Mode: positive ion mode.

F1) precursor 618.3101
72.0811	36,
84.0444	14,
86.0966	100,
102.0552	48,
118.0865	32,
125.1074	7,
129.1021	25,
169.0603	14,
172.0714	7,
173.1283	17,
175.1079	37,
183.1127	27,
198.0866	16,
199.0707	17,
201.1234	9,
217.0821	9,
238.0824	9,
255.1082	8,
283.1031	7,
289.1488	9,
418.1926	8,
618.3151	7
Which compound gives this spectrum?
Likely formula C25H43N7O11 ([M+H]+, ion C25H44N7O11+). (p = 0.73). It comes off at 1.8 min.
Peak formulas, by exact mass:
72.0811: C4H10N+
84.0444: C4H6NO+
86.0966: C5H12N+
102.0552: C4H8NO2+
118.0865: C5H12NO2+
125.1074: C7H13N2+
129.1021: C6H13N2O+
169.0603: C7H9N2O3+
172.0714: C6H10N3O3+
173.1283: C8H17N2O2+
175.1079: C7H15N2O3+
183.1127: C9H15N2O2+
198.0866: C8H12N3O3+
199.0707: C8H11N2O4+
201.1234: C9H17N2O3+
217.0821: C8H13N2O5+
238.0824: C10H12N3O4+
418.1926: C16H28N5O8+
618.3151: precursor

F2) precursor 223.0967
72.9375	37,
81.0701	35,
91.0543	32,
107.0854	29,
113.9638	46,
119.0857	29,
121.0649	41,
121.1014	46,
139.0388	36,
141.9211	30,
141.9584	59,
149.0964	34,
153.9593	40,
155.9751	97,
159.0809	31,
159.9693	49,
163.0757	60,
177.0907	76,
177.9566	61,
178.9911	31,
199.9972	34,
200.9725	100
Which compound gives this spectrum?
Ion formula C12H15O4+; adduct and structure open. It comes off at 1.7 min.

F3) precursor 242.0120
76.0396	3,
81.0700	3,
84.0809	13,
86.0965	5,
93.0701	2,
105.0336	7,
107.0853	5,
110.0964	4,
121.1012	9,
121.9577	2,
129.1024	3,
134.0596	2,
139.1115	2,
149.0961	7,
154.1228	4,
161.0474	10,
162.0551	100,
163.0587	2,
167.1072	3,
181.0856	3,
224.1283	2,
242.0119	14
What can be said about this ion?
Mass differences fit SO3 to 162.0551. Tentative formulas, best first: C9H8NO5S+, score 0.22; C10H10ClNO2P+, score 0.10. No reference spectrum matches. It comes off at 1.7 min.

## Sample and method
Organism or sample type: Mus musculus
Instrument: Q Exactive
Preparation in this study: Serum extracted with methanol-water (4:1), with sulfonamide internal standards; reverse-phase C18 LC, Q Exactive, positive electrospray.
Sample: extract: methanol-water (4:1); method: C18 reverse phase, positive mode, Q Exactive; strain: C57BL/6N; treatment: sleep deprivation; material: serum
Dataset: ONR Primary - plasma
Tags: sleep, GNPS, plasma, metabolomics
Accession: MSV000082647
